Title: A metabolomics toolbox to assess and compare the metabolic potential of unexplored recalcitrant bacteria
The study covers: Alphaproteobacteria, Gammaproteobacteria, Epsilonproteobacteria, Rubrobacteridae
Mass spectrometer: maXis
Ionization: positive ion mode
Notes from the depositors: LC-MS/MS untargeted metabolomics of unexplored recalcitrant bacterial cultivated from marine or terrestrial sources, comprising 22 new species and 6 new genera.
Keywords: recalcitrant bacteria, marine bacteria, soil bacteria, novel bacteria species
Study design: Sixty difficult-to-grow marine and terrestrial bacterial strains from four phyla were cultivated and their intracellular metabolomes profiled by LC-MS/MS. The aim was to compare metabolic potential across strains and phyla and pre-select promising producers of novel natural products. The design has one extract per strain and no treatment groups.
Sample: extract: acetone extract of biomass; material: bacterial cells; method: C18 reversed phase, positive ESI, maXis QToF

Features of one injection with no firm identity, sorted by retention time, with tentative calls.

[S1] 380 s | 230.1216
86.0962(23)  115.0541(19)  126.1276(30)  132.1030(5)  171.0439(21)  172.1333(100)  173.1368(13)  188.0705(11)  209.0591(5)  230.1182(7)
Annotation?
Formula candidates: C11H20NO2S+, score 0.68. The first would be C11H19NO2S as [M+H]+. Under C11H20NO2S+: peaks explained: 172.1333 C9H18NO2+, 132.1030 C6H14NO2+, 126.1276 C8H16N+, 115.0541 C9H7+, 86.0962 C5H12N+. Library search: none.

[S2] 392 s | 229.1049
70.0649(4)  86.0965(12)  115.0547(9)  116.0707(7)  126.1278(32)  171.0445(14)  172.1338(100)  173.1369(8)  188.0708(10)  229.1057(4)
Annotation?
By mass alone: 115.0547 C9H7+, 86.0965 C5H12N+. No confident formula. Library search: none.

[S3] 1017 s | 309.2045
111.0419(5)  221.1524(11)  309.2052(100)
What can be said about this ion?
C16H30NaO4+; most likely C16H30O4 as [M+Na]+. No structure assigned. Confidence 0.89.
Fragment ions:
  309.2052 C16H30NaO4+ (precursor)
  111.0419 C4H8NaO2+
Structure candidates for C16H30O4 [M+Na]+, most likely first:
  2,2,4-Trimethyl-1,3-pentadienol diisobutyrate, CC(C)C(=O)OCC(C)(C)C(OC(=O)C(C)C)C(C)C (0.14)
  2,4,4-trimethylpentane-1,3-diyl bis(2-methylpropanoate), CC(C)C(=O)OCC(C)C(OC(=O)C(C)C)C(C)(C)C (0.07)
  [(2R)-5-butanoyloxy-2,4,4-trimethylpentyl] butanoate, CCCC(=O)OCC(C)CC(C)(C)COC(=O)CCC (0.03)
  not listed (0.76)

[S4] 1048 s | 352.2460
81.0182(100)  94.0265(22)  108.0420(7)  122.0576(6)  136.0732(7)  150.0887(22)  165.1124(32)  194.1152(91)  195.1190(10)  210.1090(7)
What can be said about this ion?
C18H35NNaO4+; most likely C18H35NO4 as [M+Na]+. No structure assigned. Confidence 0.78.
Fragment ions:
  210.1090 C9H17NNaO3+
  194.1152 C9H17NNaO2+
  165.1124 C7H17O4+
  150.0887 C7H13NNaO+
  136.0732 C6H11NNaO+
  122.0576 C5H9NNaO+
  108.0420 C4H7NNaO+
  94.0265 C3H5NNaO+
  81.0182 CH5O4+
Structure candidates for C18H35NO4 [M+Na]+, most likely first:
  CCCCCCCCC1OOC(CCCCCCCC(N)=O)O1 (in silico) (0.19)
  not listed (0.81)

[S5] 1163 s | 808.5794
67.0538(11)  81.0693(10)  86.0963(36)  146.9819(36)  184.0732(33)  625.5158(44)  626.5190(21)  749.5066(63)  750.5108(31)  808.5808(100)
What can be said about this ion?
Composition C44H84NNaO8P+; not identified further. Likely class: Glycerophospholipids. Confidence 0.95.
Fragment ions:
  808.5808 C44H84NNaO8P+ (precursor)
  749.5066 C41H75NaO8P+
  146.9819 C2H5NaO4P+
  86.0963 C5H12N+
  67.0538 C5H7+

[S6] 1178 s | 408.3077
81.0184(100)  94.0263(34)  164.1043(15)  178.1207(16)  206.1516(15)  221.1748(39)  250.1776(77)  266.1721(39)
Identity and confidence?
Formula candidates: C24H42NO4+, score 0.16. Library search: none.

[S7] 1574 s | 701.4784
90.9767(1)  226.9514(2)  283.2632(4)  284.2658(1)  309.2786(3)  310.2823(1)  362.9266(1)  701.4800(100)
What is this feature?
Tentatively CCCCCCCCC=CCCCCCCCC(=O)OCCOCCOCCOCCOCCOCCOCCOCCOCCO or a related isomer (C36H70O11, [M+Na]+). Confidence 0.51.
Fragment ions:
  701.4800 C36H70NaO11+ (precursor)
  283.2632 C18H35O2+

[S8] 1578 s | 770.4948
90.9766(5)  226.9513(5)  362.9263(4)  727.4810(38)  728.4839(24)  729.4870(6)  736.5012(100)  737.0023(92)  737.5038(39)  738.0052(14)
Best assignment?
Losses from the precursor: H2S to 736.5012, C2H2O to 728.4839. No confident formula. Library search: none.

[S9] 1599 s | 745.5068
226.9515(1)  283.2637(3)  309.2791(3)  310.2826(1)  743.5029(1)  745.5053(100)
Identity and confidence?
Tentative composition C38H74NaO12+. Confidence 0.57.
Fragment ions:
  283.2637 C18H35O2+
Structure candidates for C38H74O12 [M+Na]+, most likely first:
  CCCCCCCCC=CCCCCCCCC(=O)OCCOCCOCCOCCOCCOCCOCCOCCOCCOCCO (in silico) (0.13)
  not listed (0.87)

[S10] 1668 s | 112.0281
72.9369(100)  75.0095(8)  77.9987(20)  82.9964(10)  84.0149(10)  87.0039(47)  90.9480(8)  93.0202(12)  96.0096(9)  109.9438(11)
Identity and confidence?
By mass alone: 96.0096 C4H2NO2+. No confident formula. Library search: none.
